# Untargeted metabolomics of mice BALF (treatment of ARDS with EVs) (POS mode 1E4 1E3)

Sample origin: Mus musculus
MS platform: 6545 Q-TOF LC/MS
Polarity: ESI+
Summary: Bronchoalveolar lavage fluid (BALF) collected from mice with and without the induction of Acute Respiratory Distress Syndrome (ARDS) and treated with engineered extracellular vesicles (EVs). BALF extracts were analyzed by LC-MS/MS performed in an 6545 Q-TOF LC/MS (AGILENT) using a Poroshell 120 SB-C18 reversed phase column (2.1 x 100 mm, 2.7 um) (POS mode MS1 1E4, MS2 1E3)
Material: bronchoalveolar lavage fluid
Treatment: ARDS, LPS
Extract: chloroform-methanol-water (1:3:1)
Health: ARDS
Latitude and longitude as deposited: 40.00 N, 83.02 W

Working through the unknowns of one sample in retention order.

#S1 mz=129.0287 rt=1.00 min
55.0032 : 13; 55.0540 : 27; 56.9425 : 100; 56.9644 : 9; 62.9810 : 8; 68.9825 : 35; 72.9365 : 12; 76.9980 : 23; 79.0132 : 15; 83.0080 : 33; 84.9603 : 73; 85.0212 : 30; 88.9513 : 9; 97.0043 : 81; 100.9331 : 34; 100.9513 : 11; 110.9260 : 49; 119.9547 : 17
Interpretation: Reads as inorganic or metal-containing ion. A better scan would help confirm this. (p = 0.78)

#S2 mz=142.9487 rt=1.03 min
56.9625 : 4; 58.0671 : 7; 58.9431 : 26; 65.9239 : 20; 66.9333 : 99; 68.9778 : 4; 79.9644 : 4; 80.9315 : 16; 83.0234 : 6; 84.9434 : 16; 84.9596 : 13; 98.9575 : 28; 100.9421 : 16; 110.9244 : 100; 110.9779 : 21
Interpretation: Reads as inorganic or metal-containing ion. (p = 0.65)

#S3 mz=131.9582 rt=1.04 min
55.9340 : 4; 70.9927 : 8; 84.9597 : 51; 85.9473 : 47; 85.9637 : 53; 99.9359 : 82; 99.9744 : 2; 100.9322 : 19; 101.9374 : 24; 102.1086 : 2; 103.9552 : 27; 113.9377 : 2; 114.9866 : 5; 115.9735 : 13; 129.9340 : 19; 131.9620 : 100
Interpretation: Reads as inorganic or metal-containing ion. (p = 0.80)

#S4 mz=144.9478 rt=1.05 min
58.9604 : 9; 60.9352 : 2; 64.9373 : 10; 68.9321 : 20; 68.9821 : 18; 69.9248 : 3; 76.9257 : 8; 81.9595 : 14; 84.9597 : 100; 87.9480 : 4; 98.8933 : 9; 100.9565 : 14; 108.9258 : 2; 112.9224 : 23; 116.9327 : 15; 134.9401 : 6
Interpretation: Reads as inorganic or metal-containing ion. (p = 0.80)

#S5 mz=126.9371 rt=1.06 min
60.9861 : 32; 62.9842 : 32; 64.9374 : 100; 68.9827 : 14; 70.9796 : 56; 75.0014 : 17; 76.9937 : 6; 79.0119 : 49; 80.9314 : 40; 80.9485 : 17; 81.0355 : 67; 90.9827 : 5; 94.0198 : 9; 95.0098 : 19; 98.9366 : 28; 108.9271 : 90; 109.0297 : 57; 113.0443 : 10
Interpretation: Losses from the precursor: H2O to 108.9271, CH2O2 to 80.9314.

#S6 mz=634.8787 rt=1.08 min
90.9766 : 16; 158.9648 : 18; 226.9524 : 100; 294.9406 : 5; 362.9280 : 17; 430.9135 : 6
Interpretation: Reads as inorganic or metal-containing ion. (p = 0.80)

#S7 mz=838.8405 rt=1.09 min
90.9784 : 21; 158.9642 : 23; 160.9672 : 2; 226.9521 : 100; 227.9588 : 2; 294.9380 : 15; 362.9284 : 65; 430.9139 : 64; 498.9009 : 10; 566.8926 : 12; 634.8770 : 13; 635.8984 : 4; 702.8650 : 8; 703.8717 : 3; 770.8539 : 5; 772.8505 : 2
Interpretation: Likely salt cluster ion: C12H8O20F6Na11+. (p = 0.89)

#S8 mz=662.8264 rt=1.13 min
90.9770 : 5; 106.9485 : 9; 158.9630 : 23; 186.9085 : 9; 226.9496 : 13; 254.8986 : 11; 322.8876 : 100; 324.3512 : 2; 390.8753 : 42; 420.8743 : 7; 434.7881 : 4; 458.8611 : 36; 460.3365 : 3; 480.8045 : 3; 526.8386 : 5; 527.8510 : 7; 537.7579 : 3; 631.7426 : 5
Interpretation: Reads as inorganic or metal-containing ion. (p = 0.80)

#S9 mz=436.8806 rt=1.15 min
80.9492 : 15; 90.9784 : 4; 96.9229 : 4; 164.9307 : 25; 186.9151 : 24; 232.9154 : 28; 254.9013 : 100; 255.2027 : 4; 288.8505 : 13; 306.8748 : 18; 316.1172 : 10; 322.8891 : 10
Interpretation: Reads as inorganic or metal-containing ion. (p = 0.65)

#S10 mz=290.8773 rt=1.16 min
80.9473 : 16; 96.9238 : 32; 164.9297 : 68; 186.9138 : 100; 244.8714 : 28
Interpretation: Reads as inorganic or metal-containing ion. (p = 0.80)

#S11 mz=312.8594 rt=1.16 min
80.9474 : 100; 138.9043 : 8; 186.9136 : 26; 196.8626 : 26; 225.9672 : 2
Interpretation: Reads as inorganic or metal-containing ion. A better scan would help confirm this. (p = 0.78)

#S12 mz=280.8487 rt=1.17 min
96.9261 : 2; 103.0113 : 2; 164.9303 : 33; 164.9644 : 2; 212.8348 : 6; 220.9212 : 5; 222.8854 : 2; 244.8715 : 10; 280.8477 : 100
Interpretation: Reads as inorganic or metal-containing ion. (p = 0.80)

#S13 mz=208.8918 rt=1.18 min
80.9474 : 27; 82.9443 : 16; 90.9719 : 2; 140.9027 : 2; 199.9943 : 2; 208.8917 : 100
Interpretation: Reads as inorganic or metal-containing ion. (p = 0.80)

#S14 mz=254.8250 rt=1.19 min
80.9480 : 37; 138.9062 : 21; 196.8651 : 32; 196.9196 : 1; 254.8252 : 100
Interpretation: Likely salt cluster ion: Cl4Na5+. (p = 0.97)

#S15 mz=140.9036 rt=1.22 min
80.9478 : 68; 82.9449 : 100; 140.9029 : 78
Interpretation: [M+Na]+ of CHCl3; best candidate, uncertain: Chloroform, ClC(Cl)Cl. (p = 0.70).
Fragment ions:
140.9029: CHCl3Na+ (precursor)
82.9449: CHCl2+ (ClNa lost)
Ranked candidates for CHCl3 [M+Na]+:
Chloroform, ClC(Cl)Cl (70%)
other (30%)

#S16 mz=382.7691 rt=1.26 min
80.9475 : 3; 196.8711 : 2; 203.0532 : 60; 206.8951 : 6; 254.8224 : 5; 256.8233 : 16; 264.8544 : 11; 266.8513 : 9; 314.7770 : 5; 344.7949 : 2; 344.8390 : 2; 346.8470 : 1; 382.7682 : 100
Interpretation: Reads as inorganic or metal-containing ion. A better scan would help confirm this. (p = 0.70)

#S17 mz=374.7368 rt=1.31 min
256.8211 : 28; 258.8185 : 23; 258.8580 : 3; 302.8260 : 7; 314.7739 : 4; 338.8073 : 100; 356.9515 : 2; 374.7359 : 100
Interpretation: Reads as inorganic or metal-containing ion. (p = 0.80)

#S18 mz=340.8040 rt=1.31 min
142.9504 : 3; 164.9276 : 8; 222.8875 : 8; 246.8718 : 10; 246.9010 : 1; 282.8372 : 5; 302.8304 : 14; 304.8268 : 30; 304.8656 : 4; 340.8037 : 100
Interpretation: Reads as inorganic or metal-containing ion. (p = 0.80)

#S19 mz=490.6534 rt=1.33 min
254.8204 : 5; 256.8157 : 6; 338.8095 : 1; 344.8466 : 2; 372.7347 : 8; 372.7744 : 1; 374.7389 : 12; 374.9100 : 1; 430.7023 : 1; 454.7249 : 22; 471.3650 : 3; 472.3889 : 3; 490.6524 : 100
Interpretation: Reads as inorganic or metal-containing ion. (p = 0.80)

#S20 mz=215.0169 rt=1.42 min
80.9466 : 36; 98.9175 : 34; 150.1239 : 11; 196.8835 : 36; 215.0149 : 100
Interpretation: Reads as inorganic or metal-containing ion. (p = 0.65)

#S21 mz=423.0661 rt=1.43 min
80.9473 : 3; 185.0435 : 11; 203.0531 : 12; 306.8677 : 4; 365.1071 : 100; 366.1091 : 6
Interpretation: Reads as metal adduct ion. (p = 0.55)

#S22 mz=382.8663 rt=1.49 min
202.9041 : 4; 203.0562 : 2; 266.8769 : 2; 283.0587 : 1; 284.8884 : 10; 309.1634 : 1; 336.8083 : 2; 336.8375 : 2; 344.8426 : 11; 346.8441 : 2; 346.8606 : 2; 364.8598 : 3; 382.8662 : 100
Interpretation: Reads as inorganic or metal-containing ion. (p = 0.80)

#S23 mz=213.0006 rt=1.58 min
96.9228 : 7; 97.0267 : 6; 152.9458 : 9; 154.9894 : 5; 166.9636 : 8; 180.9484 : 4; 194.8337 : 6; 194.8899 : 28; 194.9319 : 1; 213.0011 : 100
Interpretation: Reads as inorganic or metal-containing ion. (p = 0.65)

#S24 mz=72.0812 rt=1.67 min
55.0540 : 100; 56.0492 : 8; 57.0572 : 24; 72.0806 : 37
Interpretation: Tentative composition C4H10N+. (p = 0.87).
Fragment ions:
72.0806: C4H10N+ (precursor)
56.0492: C3H6N+ (CH4 lost)
55.0540: C4H7+ (NH3 lost)

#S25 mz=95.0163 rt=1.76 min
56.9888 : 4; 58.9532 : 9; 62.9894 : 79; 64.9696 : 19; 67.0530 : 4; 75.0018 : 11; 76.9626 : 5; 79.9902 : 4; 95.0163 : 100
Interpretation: Tentative composition C2H7O2S+. This spectrum alone may not be enough to confirm it. (p = 0.82).
Fragment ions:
95.0163: C2H7O2S+ (precursor)
64.9696: HO2S+ (C2H6 lost)
62.9894: CH3OS+ (CH4O lost)
Ranked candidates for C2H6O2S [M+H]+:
Methylsulfonylmethane, CS(C)(=O)=O (46%)
methyl methanesulfinate, COS(C)=O (5%)
other (49%)
